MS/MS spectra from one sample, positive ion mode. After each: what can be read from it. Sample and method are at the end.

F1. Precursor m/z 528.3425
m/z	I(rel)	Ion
88.0396	6	C3H6NO2+
95.0846	1
98.9849	4
106.0508	2
109.1031	2
155.0103	16
173.0219	9
260.0544	1
267.2682	4	C18H35O+
308.2934	2
341.3054	100	C21H41O3+ (loss of C5H11NNaO3P)
342.3097	24
343.3117	4
354.3003	9	C21H40NO3+ (loss of C5H12NaO3P)
355.3022	3
421.2699	4
422.2752	1
469.2699	2
526.2889	2
Result: Best ion formula, uncertain: C26H52NNaO6P+. Another ion of the same compound would help confirm this. Eluted at 7.5 min.

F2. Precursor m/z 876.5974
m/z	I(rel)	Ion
122.0615	2
158.0799	5
176.0932	5
184.0686	3
220.0355	7
238.0525	2
263.2403	3
274.0704	5	C14H12NO5+
305.9784	2
306.9770	2
337.2740	2
341.3188	2
603.5341	100	C39H71O4+
604.5375	42
605.5451	13
822.5683	5
823.5612	4
876.5925	4	precursor
Result: Best ion formula, uncertain: C46H87NO12P+. Eluted at 9.9 min.

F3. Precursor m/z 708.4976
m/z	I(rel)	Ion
119.0876	4
184.0731	100	C5H15NO4P+
185.0760	10
203.0490	4
203.1738	4
348.2306	8	C17H35NO4P+
359.2570	11	C23H35O3+
361.2738	35	C23H37O3+
362.2761	9
567.4805	7
569.4822	4
706.4792	5
706.5405	7
Result: Best ion formula, uncertain: C40H71NO7P+. Class: Glycerophospholipids. Eluted at 10.5 min.

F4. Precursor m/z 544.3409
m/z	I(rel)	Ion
125.0000	4
184.0730	100	C5H15NO4P+
185.0757	5
337.2728	13	C21H37O3+
473.1965	16
474.2028	4
Result: Tentatively the lipid LPC 20:4 (C28H50NO7P, [M+H]+). Eluted at 6.7 min.

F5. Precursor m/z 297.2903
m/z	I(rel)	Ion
83.0859	6	C6H11+
84.0811	7	C5H10N+
102.0900	6
116.1074	7	C6H14NO+ (loss of C12H23N)
256.2627	100	C16H34NO+ (loss of C2H3N)
257.2642	20
280.2993	6
Result: Best ion formula, uncertain: C18H37N2O+. Another ion of the same compound would help confirm this. Eluted at 9.3 min.

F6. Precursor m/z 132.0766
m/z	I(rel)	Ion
69.0455	4	C3H5N2+ (loss of CH5NO2)
69.0638	4
70.0665	9
72.0570	12
84.0457	14
84.0787	4
87.0554	15	C3H7N2O+ (loss of CH3NO)
87.0789	24
90.0555	73	C3H8NO2+ (loss of CH2N2)
91.0551	4
112.0230	4
114.0650	15
115.0468	4
130.0548	4
132.0761	100	precursor
Result: Likely Creatine, CN(CC(=O)O)C(=N)N (C4H9N3O2, [M+H]+). Class: Carboxylic acids and derivatives. Eluted at 0.3 min.
Possible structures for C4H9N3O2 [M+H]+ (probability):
Creatine, CN(CC(=O)O)C(=N)N, p=0.82
other, p=0.18

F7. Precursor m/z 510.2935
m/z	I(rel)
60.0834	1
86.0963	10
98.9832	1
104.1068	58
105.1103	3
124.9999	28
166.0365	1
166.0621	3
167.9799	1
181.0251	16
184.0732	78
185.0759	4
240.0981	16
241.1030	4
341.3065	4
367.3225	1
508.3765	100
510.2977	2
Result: Small ions: 104.1068 C5H14NO+, 86.0963 C5H12N+. Formula: undetermined. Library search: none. Eluted at 7.8 min.

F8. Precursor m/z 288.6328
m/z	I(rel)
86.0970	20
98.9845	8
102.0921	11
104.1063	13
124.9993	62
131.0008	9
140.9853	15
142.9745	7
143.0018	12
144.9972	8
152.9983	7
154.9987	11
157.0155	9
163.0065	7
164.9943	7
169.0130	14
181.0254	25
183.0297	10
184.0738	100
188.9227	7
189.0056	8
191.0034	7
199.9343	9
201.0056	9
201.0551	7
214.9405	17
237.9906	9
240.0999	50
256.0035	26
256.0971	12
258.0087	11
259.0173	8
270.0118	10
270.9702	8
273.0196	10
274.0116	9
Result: Small ions: 86.0970 C5H12N+. Formula: undetermined. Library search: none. Eluted at 13.2 min.

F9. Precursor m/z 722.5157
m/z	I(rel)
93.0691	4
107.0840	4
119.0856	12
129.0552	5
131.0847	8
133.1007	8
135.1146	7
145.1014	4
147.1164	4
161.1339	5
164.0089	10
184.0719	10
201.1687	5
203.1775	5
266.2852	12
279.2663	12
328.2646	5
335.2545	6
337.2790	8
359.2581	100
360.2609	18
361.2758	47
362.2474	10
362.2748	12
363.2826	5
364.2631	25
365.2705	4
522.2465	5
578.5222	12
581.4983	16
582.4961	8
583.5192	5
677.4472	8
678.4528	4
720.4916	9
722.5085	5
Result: Precursor loses C2H8NO4P to 581.4983. Small ions: 133.1007 C10H13+, 129.0552 C6H9O3+, 119.0856 C9H11+. Formula: undetermined. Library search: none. Eluted at 13.1 min.

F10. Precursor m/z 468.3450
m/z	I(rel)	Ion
86.0962	13	C5H12N+
104.1068	68	C5H14NO+
105.1107	7
124.9996	36	C2H6O4P+
166.0640	4
181.0241	26
184.0734	100	C5H15NO4P+
185.0779	6
240.0993	19	C8H19NO5P+
466.2558	3
466.3302	93
468.3427	29	precursor
Result: Tentatively the lipid LPC O-15:0 (C23H50NO6P, [M+H]+). Eluted at 6.9 min.

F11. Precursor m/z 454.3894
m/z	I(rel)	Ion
60.0833	1
83.0868	2
85.0290	55	C4H5O2+
86.0318	1
93.0705	1
95.0860	1
135.1165	3	C10H15+
139.1120	1
144.1001	9
145.1037	1
163.1485	1
223.2079	1
255.1567	1
269.1746	2	C15H25O4+ (loss of C12H27N)
283.1909	2	C16H27O4+ (loss of C11H25N)
284.1888	1
293.2861	3
297.2039	3
298.2076	1
311.2233	2
312.2326	1
339.2556	2
395.3176	9
396.3213	3
454.3891	100	precursor
Result: Tentatively the lipid CAR 20:1 (C27H52NO4, [M]+). Eluted at 8.2 min.

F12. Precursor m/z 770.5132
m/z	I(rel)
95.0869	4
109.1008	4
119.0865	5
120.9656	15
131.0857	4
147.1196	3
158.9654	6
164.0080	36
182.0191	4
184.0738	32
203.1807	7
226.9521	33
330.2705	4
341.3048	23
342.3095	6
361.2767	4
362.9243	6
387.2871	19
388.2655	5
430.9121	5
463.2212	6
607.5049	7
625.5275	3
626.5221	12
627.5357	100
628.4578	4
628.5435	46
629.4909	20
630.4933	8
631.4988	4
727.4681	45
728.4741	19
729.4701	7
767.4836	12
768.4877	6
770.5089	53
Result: Best ion formula, uncertain: C45H73NO7P+. Eluted at 13.1 min.

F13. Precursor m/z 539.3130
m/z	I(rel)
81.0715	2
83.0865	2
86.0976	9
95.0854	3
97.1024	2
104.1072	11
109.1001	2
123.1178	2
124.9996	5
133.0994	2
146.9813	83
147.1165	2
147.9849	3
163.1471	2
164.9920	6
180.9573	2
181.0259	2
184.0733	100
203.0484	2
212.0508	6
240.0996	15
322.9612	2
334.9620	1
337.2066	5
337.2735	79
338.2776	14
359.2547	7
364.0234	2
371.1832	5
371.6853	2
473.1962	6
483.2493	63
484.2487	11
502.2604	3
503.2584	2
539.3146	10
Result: Precursor loses C4H8 to 483.2493. Small ions: 104.1072 C5H14NO+. Formula: undetermined. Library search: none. Eluted at 6.7 min.

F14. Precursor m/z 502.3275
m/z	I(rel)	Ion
86.0965	7	C5H12N+
104.1067	25	C5H14NO+
124.9981	2
146.9813	6	C2H5NaO4P+
147.1133	1
162.9450	1
184.0714	3
198.9679	1
212.0538	1
216.9775	2
258.0404	1
296.9430	1
339.2904	3
361.2813	2
365.3048	9	C23H41O3+ (loss of CH9NNaO3P)
399.2237	3
443.2540	100	C21H41NaO6P+ (loss of C3H9N)
444.2587	26
445.2677	14	C21H43NaO6P+ (loss of C3H7N)
446.2694	2
451.2191	2
459.2437	6
460.2513	2
462.3381	3
463.3365	2
476.2072	1
480.3478	1
502.3261	17
Result: C24H50NNaO6P+; most likely C24H50NO6P as [M+Na]+. No structure assigned. Class: Glycerophospholipids. Eluted at 7.2 min.

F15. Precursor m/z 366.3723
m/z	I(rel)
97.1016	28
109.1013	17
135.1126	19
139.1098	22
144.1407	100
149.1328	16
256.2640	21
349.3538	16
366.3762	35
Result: Composition C24H48NO+; not identified further. This scan alone may not settle the call. Some main peaks are unassigned, so the spectrum may be mixed. Eluted at 10.3 min.

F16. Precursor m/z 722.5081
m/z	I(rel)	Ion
81.0699	3
93.0713	3
95.0855	6	C7H11+
109.1017	4	C8H13+
120.9662	8
121.0999	4
133.1013	4	C10H13+
135.1145	3
161.1329	4
164.0083	13	C2H8NNaO4P+
175.1480	3
184.0729	21
203.1801	3
263.2386	4
279.2682	7	C19H35O+
292.2953	5
305.2885	3
306.2836	3
310.3139	3
337.2740	100	C21H37O3+
338.2789	7
359.2569	19	C21H36NaO3+
361.2756	13	C26H35N+•
362.2426	5	C16H38NNaO4P+
390.2772	17
391.2836	3
439.2215	5	C21H37NaO6P+
559.5095	3
560.5145	3
581.4905	4
585.5215	15	C37H70NaO3+ (loss of C2H4NO4P)
586.5201	3
664.4701	3
679.4677	15	C37H69NaO7P+ (loss of C2H5N)
680.4792	7
722.5123	20	precursor
Result: C39H74NNaO7P+; most likely C39H74NO7P as [M+Na]+. No structure assigned. Class: Glycerophospholipids. Eluted at 10.2 min.

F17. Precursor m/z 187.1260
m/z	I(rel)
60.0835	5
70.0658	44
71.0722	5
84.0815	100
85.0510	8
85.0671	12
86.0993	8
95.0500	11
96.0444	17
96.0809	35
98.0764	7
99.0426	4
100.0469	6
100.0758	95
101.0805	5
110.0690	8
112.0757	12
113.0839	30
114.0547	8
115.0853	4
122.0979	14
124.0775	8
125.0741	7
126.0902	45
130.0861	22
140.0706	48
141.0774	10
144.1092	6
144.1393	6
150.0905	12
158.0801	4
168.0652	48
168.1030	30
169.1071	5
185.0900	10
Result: Small ions: 96.0809 C6H10N+. Formula: undetermined. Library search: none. Eluted at 0.3 min.

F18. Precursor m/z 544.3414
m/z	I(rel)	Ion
86.0972	4	C5H12N+
125.0000	3
146.9814	35
164.9926	2
184.0737	100	C5H15NO4P+
185.0782	6
337.2745	25	C21H37O3+
338.2798	6
359.2571	2
483.2483	24
484.2523	6
485.2589	1
542.3216	9
544.3378	2	precursor
Result: Probably LPC 20:4, C28H50NO7P, as [M+H]+. Eluted at 13.2 min.

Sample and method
Source given for the study: food metagenome
Acquired on: maXis
Preparation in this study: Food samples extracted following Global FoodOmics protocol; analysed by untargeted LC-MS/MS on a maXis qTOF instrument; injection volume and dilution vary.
Sample: method: dilution 5x; material: meat from femur bones beef
Dataset: GFOP - subsets - Qemistree
Accession: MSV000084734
